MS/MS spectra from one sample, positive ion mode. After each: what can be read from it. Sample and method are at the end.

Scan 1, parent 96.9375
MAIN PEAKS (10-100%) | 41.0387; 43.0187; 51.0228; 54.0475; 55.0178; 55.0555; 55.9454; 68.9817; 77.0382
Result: Likely inorganic or metal-containing ion. A better scan would help confirm this.

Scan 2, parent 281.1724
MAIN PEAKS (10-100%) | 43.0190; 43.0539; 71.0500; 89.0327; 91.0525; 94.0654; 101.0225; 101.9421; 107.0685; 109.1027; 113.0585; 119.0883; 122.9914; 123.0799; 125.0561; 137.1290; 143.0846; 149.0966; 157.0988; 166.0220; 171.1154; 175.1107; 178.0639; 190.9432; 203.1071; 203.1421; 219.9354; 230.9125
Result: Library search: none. No formula scored well. Small ions: 123.0799 C8H11O+, 94.0654 C6H8N+, 43.0539 C3H7+.

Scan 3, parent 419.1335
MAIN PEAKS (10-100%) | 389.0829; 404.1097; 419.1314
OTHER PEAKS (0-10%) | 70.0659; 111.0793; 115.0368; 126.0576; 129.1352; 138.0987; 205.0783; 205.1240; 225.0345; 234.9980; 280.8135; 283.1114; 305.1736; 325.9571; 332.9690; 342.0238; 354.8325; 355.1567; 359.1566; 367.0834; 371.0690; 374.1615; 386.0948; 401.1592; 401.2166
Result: Likely formula C21H22O9 ([M+H]+, ion C21H23O9+).

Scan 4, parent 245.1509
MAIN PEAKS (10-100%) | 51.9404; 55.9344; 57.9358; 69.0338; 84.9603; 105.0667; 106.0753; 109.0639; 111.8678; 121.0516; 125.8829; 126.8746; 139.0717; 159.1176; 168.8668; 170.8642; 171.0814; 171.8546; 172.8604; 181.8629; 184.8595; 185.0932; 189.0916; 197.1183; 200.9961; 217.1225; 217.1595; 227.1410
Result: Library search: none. No formula scored well. Losses from the precursor: H2O to 227.1410. Small ions: 69.0338 C4H5O+.

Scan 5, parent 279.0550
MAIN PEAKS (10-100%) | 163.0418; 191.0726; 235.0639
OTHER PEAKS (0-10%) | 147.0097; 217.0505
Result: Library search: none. Formula candidates: C11H11N4O3S+ (score 0.60, explains 47%). If right, neutral C11H10N4O3S, [M+H]+. Losses from the precursor: CO2 to 235.0639.

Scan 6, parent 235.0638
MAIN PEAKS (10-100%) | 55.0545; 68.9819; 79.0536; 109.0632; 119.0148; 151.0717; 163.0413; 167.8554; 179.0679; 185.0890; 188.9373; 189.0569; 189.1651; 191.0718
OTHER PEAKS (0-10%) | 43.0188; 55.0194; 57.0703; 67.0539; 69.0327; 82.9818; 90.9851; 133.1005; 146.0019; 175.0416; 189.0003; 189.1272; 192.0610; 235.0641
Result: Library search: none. No formula scored well. Small ions: 67.0539 C5H7+, 55.0545 C4H7+.

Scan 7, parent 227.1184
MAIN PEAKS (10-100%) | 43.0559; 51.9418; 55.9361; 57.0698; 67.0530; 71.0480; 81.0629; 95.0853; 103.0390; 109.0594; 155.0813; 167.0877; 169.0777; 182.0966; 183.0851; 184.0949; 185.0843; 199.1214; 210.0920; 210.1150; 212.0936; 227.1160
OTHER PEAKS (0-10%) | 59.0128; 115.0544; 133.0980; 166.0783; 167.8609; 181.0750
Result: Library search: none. No formula scored well. Losses from the precursor: NH3 to 210.0920, CH3NO to 182.0966. Small ions: 115.0544 C9H7+, 95.0853 C7H11+, 57.0698 C4H9+.

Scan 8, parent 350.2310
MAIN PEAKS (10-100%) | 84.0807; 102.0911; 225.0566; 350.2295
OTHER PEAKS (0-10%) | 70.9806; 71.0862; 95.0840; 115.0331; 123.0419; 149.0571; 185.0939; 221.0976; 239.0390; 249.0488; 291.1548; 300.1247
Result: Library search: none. No formula scored well. Small ions: 102.0911 C5H12NO+, 84.0807 C5H10N+. Often a marker: 84.0807 (lysine or pipecolate immonium); isomers are possible.

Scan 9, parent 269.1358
MAIN PEAKS (10-100%) | 70.9797; 85.0276 [C4H5O2+ (C8H17NaO3 lost)]; 107.0841; 149.0946; 163.1090 [C9H16NaO+ (C3H6O4 lost)]; 191.1050; 207.0985 [C10H16NaO3+ (C2H6O2 lost)]; 209.1155 [C10H18NaO3+ (C2H4O2 lost)]; 210.1167; 223.0396; 227.1151
OTHER PEAKS (0-10%) | 40.9690; 43.0178 [C2H3O+]; 71.0484 [C4H7O+ (C8H15NaO4 lost)]; 93.0704 [C7H9+ (C5H13NaO5 lost)]; 109.0999; 110.0699; 121.1006 [C9H13+ (C3H9NaO5 lost)]; 133.1010 [C10H13+ (C2H9NaO5 lost)]; 145.0989; 147.0803 [C10H11O+ (C2H11NaO4 lost)]; 181.0829 [C8H14NaO3+ (C4H8O2 lost)]; 184.1060; 221.0236; 223.1319; 224.1307; 225.0553; 254.1040
Result: Ion formula probably C12H22NaO5+.

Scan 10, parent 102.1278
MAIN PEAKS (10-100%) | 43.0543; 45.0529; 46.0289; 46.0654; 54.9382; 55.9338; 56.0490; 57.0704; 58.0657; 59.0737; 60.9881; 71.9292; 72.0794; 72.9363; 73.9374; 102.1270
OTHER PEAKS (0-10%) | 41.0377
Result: [M+H]+ of C6H15N; best candidate, uncertain: Triethylamine, CCN(CC)CC.

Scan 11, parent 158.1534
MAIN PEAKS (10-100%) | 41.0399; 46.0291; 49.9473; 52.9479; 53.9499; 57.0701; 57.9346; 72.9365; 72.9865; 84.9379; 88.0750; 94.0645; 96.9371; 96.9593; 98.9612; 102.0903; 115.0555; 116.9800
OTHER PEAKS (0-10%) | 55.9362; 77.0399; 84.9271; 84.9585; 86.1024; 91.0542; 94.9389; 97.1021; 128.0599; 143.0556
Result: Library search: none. No formula scored well. Losses from the precursor: C4H8 to 102.0903. Small ions: 57.0701 C4H9+.

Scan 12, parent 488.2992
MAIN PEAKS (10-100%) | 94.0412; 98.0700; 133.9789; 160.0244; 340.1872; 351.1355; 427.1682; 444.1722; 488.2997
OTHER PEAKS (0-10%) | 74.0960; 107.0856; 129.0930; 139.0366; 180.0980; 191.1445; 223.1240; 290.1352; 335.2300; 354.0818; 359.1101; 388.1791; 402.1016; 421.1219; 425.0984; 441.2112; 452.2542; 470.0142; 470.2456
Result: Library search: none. No formula scored well. Small ions: 107.0856 C8H11+, 74.0960 C4H12N+.

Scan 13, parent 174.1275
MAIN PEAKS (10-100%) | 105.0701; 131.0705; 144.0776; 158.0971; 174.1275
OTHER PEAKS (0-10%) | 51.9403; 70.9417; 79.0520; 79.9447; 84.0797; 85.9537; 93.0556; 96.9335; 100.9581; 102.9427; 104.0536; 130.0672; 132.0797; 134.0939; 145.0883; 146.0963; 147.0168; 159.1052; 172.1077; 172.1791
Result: Likely formula C12H15N ([M+H]+, ion C12H16N+).

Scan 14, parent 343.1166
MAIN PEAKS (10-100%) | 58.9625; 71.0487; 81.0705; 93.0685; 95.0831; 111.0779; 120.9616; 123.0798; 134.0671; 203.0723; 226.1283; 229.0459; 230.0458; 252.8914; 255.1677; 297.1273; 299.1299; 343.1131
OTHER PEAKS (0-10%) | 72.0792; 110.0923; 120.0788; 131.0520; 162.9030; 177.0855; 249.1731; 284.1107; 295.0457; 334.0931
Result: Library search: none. No formula scored well. Small ions: 123.0798 C8H11O+, 71.0487 C4H7O+.

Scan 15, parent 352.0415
MAIN PEAKS (10-100%) | 72.0814; 115.0318 [C4H7N2S+]; 141.0104
OTHER PEAKS (0-10%) | 43.0189; 90.0915; 123.0765
Result: [M+H]+ of C14H13N3O4S2; best candidate, uncertain: Meloxicam, Cc1cnc(NC(=O)C2=C(O)c3ccccc3S(=O)(=O)N2C)s1. Class: Benzothiazines.
Structure candidates for C14H13N3O4S2 [M+H]+, most likely first: Meloxicam, Cc1cnc(NC(=O)C2=C(O)c3ccccc3S(=O)(=O)N2C)s1, p=0.79; something else, p=0.21

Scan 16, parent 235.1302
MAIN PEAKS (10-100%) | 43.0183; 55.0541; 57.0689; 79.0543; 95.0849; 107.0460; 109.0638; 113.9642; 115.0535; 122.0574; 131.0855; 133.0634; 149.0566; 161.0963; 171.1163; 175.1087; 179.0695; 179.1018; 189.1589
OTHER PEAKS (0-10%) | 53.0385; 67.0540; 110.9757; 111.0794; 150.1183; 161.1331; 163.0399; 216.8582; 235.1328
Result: Ion formula probably C12H20NaO3+. A better scan would help confirm this.

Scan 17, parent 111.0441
MAIN PEAKS (10-100%) | 40.9693; 41.0395 [C3H5+ (C3H2O2 lost)]; 44.9966 [CHO2+ (C5H6 lost)]; 55.0552; 65.0387 [C5H5+ (CH2O2 lost)]; 66.0326; 67.0538 [C5H7+ (CO2 lost)]; 69.9336; 69.9825; 70.9427
OTHER PEAKS (0-10%) | 66.9852; 92.0568; 93.0671
Result: Ion formula probably C6H7O2+. This spectrum alone may not be enough to confirm it.
Structure candidates for C6H6O2 [M+H]+, most likely first: Catechol, Oc1ccccc1O, p=0.15; Resorcinol, Oc1cccc(O)c1, p=0.04; 2-methylidenecyclopentane-1,3-dione, C=C1C(=O)CCC1=O, p=0.03; something else, p=0.78

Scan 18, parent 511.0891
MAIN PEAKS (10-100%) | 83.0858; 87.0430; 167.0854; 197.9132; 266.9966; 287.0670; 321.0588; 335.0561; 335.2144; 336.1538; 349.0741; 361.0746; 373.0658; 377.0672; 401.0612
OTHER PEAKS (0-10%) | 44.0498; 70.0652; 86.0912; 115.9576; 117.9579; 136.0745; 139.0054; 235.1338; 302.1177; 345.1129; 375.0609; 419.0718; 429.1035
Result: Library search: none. No formula scored well. Losses from the precursor: C6H8O6 to 335.0561. Small ions: 167.0854 C13H11+, 83.0858 C6H11+, 70.0652 C4H8N+, 44.0498 C2H6N+.

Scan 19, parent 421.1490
MAIN PEAKS (10-100%) | 55.0546 [C4H7+]; 83.0849 [C6H11+]; 88.9772; 95.0500 [C6H7O+]; 99.0448 [C5H7O2+]; 116.0694; 125.0943; 173.0760; 175.1109 [C12H15O+]; 176.0279; 191.0704 [C11H11O3+]; 193.0801; 217.1171; 221.0754; 235.1299; 263.1263; 357.1331 [C20H21O6+ (CH2O2 + H2O lost)]; 403.1301; 403.1589
OTHER PEAKS (0-10%) | 99.0800 [C6H11O+]; 112.0727; 141.0170; 174.0930; 260.1018; 273.1649; 318.9433; 375.1354; 391.1586
Result: Ion formula probably C21H25O9+.

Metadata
Organism: Homo sapiens
Mass spectrometer: 6545 Q-TOF LC/MS
Study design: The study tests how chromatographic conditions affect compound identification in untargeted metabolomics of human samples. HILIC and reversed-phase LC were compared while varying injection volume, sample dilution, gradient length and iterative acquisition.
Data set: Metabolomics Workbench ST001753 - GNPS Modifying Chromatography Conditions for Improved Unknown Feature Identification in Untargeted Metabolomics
